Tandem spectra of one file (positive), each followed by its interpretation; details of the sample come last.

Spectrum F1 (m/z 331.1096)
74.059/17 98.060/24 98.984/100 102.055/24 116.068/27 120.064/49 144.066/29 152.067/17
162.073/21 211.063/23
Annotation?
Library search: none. No formula scored well. Fragments with one fitting formula: 120.064 C4H10NO3+, 102.055 C4H8NO2+, 74.059 C3H8NO+. Observed at 361 s.

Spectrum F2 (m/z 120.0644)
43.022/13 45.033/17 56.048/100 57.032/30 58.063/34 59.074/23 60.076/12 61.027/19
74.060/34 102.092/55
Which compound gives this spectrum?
[M+H]+ of C4H9NO3; best candidate, uncertain: threonine, CC(O)C(N)C(=O)O. Class: Carboxylic acids and derivatives. Observed at 362 s.
Assigned peaks: 45.033 = C2H5O+ (loss of C2H5NO2) | 56.048 = C3H6N+ (loss of CH2O2 + H2O) | 57.032 = C3H5O+ (loss of CH5NO2) | 58.063 = C3H8N+ (loss of CH2O3) | 61.027 = C2H5O2+ (loss of C2H5NO) | 74.060 = C3H8NO+ (loss of CH2O2)
Ranked candidates for C4H9NO3 [M+H]+: threonine, CC(O)C(N)C(=O)O: 58% | N-(1,1-dihydroxypropan-2-yl)formamide, CC(NC=O)C(O)O: 4% | N-(1,2-dihydroxypropyl)formamide, CC(O)C(O)NC=O: 3% | other: 35%

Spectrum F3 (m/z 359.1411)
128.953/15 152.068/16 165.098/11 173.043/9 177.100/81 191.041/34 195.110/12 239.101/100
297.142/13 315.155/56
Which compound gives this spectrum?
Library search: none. Formula candidates: C15H23N2O8+ 0.33. Observed at 361 s.

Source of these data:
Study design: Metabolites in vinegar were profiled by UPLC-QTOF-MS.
Preparation in this study: UPLC-QTOF-MS of vinegar, positive mode.
Run type: pooled QC
Method: positive mode UPLC-QTOF
Data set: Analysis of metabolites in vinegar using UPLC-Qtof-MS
